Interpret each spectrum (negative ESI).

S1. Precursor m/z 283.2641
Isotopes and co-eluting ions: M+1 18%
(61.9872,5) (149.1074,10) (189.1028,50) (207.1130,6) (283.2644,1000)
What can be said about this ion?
Ion formula C18H35O2-; adduct and structure open. tR 415 s. Energy setting: 35.

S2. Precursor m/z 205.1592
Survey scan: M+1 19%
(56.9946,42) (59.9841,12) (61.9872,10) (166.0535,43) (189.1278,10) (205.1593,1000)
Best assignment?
Ion formula probably C14H21O-. A better scan would help confirm this. tR 415 s. Energy setting: 35.

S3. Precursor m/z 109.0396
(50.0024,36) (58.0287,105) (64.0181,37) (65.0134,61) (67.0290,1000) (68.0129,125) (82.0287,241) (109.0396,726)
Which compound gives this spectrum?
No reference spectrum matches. No confident formula. Precursor loses HCN to 82.0287, C2H2O to 67.0290. tR 417 s. Energy setting: 35.

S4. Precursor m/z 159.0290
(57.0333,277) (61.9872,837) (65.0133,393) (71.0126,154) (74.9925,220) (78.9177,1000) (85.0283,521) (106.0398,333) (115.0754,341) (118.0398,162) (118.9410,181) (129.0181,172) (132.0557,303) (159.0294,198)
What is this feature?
Ion formula probably C6H7O5-. Much of the strong signal is not assigned to this ion. tR 417 s. Energy setting: 35.

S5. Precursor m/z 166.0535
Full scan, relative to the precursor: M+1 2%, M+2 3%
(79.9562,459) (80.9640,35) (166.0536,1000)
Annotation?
Reads as inorganic or metal-containing ion. A better scan would help confirm this. Estimated probability 0.78. tR 417 s. Energy setting: 35.

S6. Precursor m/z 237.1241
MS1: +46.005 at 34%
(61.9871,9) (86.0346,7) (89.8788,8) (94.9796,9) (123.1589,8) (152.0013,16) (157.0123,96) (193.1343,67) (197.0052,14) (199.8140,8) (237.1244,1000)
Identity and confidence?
Ion formula probably C12H17N2O3-. A better scan would help confirm this. tR 419 s. Energy setting: 35.

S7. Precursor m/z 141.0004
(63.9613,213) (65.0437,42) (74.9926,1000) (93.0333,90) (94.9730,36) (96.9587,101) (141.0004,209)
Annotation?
Reads as inorganic or metal-containing ion. A better scan would help confirm this. Estimated probability 0.78. tR 419 s. Energy setting: 35.

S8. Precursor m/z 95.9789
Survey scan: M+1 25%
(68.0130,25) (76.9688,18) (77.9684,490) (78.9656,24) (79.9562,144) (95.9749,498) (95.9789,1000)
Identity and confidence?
Reads as inorganic or metal-containing ion. Estimated probability 0.80. tR 426 s. Energy setting: 35.

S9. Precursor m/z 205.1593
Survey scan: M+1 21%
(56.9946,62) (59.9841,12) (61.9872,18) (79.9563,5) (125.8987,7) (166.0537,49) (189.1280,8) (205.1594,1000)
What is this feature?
Ion formula probably C14H21O-. A better scan would help confirm this. tR 426 s. Energy setting: 35.

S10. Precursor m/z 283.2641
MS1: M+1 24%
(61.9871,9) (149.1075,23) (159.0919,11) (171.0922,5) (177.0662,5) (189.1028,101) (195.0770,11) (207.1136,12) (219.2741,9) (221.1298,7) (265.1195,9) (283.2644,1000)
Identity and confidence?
Ion formula C18H35O2-; adduct and structure open. tR 427 s. Energy setting: 35.

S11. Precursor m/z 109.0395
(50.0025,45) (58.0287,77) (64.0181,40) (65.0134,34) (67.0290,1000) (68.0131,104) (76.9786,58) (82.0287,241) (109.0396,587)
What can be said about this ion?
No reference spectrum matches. No confident formula. Precursor loses HCN to 82.0287, C2H2O to 67.0290. tR 428 s. Energy setting: 35.

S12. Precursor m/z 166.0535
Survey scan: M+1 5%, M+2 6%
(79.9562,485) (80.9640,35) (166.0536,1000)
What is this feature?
Reads as inorganic or metal-containing ion. Estimated probability 0.80. tR 428 s. Energy setting: 35.

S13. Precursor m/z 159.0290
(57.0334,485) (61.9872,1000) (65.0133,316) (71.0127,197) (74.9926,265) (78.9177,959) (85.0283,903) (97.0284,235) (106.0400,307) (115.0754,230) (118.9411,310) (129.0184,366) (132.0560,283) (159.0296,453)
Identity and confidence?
Ion formula probably C6H7O5-. tR 429 s. Energy setting: 35.

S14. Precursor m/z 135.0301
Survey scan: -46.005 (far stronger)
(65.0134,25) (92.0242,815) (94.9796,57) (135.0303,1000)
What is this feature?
Ion formula C4H7O5-; adduct and structure open. This ion alone may not settle the call. tR 429 s. Energy setting: 35.

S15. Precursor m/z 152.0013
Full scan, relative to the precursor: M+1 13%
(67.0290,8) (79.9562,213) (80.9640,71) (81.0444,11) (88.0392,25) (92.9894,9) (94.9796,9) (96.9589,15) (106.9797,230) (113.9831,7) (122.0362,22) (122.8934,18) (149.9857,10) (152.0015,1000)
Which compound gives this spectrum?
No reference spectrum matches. No confident formula. Precursor loses CH3NO to 106.9797. tR 430 s. Energy setting: 35.

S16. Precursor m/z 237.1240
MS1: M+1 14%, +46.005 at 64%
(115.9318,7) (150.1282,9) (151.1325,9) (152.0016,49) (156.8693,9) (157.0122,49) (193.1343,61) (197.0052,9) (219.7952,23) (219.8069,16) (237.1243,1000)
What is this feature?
Ion formula probably C12H17N2O3-. A better scan would help confirm this. tR 431 s. Energy setting: 35.

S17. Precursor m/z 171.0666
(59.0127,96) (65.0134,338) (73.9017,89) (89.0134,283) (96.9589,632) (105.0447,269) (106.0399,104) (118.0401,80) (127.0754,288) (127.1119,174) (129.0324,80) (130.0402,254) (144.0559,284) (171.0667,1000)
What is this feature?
Ion formula probably C9H7N4-. This spectrum alone may not be enough to confirm it. tR 436 s. Energy setting: 35.

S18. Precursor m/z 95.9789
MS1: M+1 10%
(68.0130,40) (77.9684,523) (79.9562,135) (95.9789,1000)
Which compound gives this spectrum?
Reads as inorganic or metal-containing ion. Estimated probability 0.80. tR 439 s. Energy setting: 35.

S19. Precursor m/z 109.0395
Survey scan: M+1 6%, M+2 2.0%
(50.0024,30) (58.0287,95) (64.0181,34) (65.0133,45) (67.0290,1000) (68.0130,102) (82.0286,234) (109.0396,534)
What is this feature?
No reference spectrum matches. No confident formula. Precursor loses HCN to 82.0286, C2H2O to 67.0290. tR 440 s. Energy setting: 35.

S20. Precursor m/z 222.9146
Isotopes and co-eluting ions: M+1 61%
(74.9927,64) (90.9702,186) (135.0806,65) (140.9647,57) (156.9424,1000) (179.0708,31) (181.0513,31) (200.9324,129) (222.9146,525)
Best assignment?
Reads as inorganic or metal-containing ion. Estimated probability 0.80. tR 440 s. Energy setting: 35.

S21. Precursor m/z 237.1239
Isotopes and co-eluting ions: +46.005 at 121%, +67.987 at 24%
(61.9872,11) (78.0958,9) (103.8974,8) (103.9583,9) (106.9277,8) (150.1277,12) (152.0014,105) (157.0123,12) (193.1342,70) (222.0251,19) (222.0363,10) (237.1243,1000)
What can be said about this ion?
Ion formula probably C12H17N2O3-. A better scan would help confirm this. tR 443 s. Energy setting: 35.

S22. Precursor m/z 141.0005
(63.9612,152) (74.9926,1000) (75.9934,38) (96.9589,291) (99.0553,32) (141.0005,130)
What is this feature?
Reads as inorganic or metal-containing ion. A better scan would help confirm this. Estimated probability 0.78. The spectrum may be mixed. tR 446 s. Energy setting: 35.

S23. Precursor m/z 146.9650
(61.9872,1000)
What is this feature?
Reads as inorganic or metal-containing ion. A better scan would help confirm this. Estimated probability 0.78. tR 448 s. Energy setting: 35.

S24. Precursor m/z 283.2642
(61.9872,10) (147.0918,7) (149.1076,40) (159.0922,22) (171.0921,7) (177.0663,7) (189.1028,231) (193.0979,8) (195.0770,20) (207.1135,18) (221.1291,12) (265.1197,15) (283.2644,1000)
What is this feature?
Ion formula C18H35O2-; adduct and structure open. The spectrum may be mixed. tR 449 s. Energy setting: 35.

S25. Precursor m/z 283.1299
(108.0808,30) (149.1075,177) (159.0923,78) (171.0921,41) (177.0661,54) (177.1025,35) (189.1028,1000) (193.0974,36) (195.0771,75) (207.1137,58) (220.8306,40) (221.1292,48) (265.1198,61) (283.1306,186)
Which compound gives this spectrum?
Ion formula probably C13H19N2O5-. This ion alone may not settle the call. Estimated probability 0.84. The spectrum may be mixed. tR 449 s. Energy setting: 35.

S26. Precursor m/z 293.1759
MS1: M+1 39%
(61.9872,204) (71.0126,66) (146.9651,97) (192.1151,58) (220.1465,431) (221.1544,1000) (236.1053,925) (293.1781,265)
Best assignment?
Ion formula C17H25O4-; adduct and structure open. A better scan would help confirm this. Estimated probability 0.98. tR 450 s. Energy setting: 35.

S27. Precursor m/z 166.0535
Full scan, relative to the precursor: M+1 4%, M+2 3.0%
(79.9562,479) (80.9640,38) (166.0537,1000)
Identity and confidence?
Reads as inorganic or metal-containing ion. A better scan would help confirm this. Estimated probability 0.78. tR 450 s. Energy setting: 35.

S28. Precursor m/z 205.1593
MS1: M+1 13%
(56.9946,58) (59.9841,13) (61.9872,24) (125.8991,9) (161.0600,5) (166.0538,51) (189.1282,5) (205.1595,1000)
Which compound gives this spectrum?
Ion formula probably C14H21O-. A better scan would help confirm this. tR 451 s. Energy setting: 35.

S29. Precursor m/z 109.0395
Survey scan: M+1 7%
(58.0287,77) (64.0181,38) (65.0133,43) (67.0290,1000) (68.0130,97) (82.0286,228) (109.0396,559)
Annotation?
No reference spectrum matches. No confident formula. Precursor loses HCN to 82.0286, C2H2O to 67.0290. tR 452 s. Energy setting: 35.

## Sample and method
Mass spectrometer: Q Exactive
Preparation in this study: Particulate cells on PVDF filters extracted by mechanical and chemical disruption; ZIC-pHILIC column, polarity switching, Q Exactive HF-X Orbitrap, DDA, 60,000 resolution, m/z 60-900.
Method: HILIC negative mode DDA
Run type: pooled QC
Sample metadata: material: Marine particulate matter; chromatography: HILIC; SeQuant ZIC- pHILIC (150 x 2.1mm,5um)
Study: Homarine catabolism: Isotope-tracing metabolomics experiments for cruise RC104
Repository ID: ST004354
